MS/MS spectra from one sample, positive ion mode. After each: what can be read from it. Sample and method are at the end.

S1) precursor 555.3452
strong (>30%): 211.1309 357.1844 [C16H30NaO7+] 409.2907 [C22H42NaO5+] 555.3507 [precursor]
medium (5-30%): 169.0520 187.0587 198.0978 239.1627 286.1720 296.2111 358.1984 385.2231 386.2256 410.2970
Result: [M+Na]+ of C28H52O9; a weak lead is CCCCCCCCCC(CC(=O)O)OC(=O)CC(CCCCCCC)OC1OC(C)C(O)C(O)C1O or something close to it. Elutes at 5.8 min.
Candidates for C28H52O9 [M+Na]+, with the chance of each: 33% CCCCCCCCCC(CC(=O)O)OC(=O)CC(CCCCCCC)OC1OC(C)C(O)C(O)C1O | 13% CCCCCCCCCC(CC(=O)OC(CCCCCCC)CC(=O)O)OC1OC(C)C(O)C(O)C1O | 54% not listed

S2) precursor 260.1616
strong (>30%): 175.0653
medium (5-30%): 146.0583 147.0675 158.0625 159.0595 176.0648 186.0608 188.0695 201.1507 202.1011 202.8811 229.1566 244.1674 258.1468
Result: Ion C16H22NO2+, likely [M+H]+ of C16H21NO2; structure open. Elutes at 5.8 min.

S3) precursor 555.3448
strong (>30%): 211.1306 357.1906 409.2920 [C22H42NaO5+]
medium (5-30%): 169.0466 [C6H10NaO4+] 187.0617 [C8H11O5+] 212.1378 239.1604 [C12H24NaO3+] 263.0450 340.3241 358.1913 385.2217 409.1760 410.2994 411.3024
Result: [M+Na]+ of C28H52O9; a weak lead is CCCCCCCCCC(CC(=O)O)OC(=O)CC(CCCCCCC)OC1OC(C)C(O)C(O)C1O or something close to it. Likely class: Fatty Acyls. Elutes at 5.8 min.
Candidates for C28H52O9 [M+Na]+, with the chance of each: 40% CCCCCCCCCC(CC(=O)O)OC(=O)CC(CCCCCCC)OC1OC(C)C(O)C(O)C1O | 15% CCCCCCCCCC(CC(=O)OC(CCCCCCC)CC(=O)O)OC1OC(C)C(O)C(O)C1O | 45% not listed

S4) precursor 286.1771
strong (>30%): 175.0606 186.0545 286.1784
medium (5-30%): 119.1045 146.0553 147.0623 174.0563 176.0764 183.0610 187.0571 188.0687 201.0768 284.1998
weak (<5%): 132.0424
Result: Tentative composition C18H24NO2+. Elutes at 6.0 min.

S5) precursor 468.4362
strong (>30%): 311.2926 [C20H39O2+] 368.3474 468.4394 [precursor]
medium (5-30%): 81.0713 [C6H9+] 184.1672 268.1647 328.3181 [C20H42NO2+] 369.3547 [C27H45+] 412.3733
weak (<5%): 312.2740 343.1907 367.8614 395.3756
Result: [M+H]+ of C29H57NO3; a weak lead is CCCCCCCCCCCCCCCCCC(=O)OCCN1C(C)(C)CC(O)CC1(C)C or something close to it. Elutes at 6.1 min.
Candidates for C29H57NO3 [M+H]+, with the chance of each: 60% CCCCCCCCCCCCCCCCCC(=O)OCCN1C(C)(C)CC(O)CC1(C)C | 40% not listed

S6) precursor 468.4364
strong (>30%): 311.2950 [C20H39O2+] 368.3495 [C23H46NO2+]
medium (5-30%): 85.0676 102.0810 124.1233 288.2012 305.2290 328.3213 [C20H42NO2+] 356.2545 363.3517 369.3599 370.3528 413.3738 468.4406 [precursor]
Result: [M+H]+ of C29H57NO3; probably CCCCCCCCCCCCCCCCCC(=O)OCCN1C(C)(C)CC(O)CC1(C)C or a near isomer. Elutes at 6.2 min.
Candidates for C29H57NO3 [M+H]+, with the chance of each: 72% CCCCCCCCCCCCCCCCCC(=O)OCCN1C(C)(C)CC(O)CC1(C)C | 28% not listed

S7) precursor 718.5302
strong (>30%): 577.5206 [C37H69O4+]
medium (5-30%): 110.0999 121.1027 [C9H13+] 135.1100 239.2339 265.2499 [C18H33O+] 282.2738 294.8728 313.2659 339.2750 575.5026 [C37H67O4+] 576.5062 [C33H71NO4P+] 578.5181 579.5099 [C33H72O5P+]
Result: Tentative composition C39H77NO8P+. Elutes at 6.3 min.

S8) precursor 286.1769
strong (>30%): 147.0679 175.0599 186.0533 [C11H8NO2+]
medium (5-30%): 146.0561 155.0729 159.0697 174.0520 184.0746 [C12H10NO+] 187.0564 188.0690 [C11H10NO2+] 198.0867 200.0718 [C12H10NO2+] 202.0849 [C12H12NO2+] 272.2029
Result: Ion C18H24NO2+, likely [M+H]+ of C18H23NO2; structure open. Elutes at 6.3 min.
Candidates for C18H23NO2 [M+H]+, with the chance of each: 19% 1-hydroxy-2-(non-1-en-1-yl)quinolin-4-one, CCCCCCCC=Cc1cc(=O)c2ccccc2n1O | 4% 1-hydroxy-2-[(E)-non-2-enyl]quinolin-4-one, CCCCCCC=CCc1cc(=O)c2ccccc2n1O | 77% not listed

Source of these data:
Organism: Pseudomonas aeruginosa
Instrument: microTOF LC
Preparation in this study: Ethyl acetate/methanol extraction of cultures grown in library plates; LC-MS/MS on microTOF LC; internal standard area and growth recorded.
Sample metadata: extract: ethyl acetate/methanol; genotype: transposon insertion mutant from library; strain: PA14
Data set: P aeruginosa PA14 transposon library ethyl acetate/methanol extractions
